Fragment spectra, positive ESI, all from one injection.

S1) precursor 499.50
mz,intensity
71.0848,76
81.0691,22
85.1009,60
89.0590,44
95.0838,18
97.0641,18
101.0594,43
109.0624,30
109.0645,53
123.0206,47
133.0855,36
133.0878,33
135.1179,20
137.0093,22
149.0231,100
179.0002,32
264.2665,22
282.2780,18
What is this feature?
Small ions: 149.0231 C8H5O3+, 109.0645 C7H9O+, 101.0594 C5H9O2+, 85.1009 C6H13+. Commonly read as 149.0231 (phthalate), though other structures fit. It comes off at 805 s.

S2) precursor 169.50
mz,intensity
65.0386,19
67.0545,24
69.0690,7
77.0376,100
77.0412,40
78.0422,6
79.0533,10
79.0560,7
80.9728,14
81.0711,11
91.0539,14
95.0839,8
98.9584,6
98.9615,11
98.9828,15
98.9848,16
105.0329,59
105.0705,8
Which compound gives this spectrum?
No annotation. It comes off at 806 s.

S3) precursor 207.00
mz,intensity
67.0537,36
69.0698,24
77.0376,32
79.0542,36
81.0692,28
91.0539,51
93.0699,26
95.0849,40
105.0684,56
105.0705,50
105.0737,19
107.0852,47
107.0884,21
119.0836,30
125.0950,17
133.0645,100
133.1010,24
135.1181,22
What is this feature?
No confident match or formula. It comes off at 806 s.

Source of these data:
Run type: blank
Method: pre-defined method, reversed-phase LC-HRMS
Keywords: Network
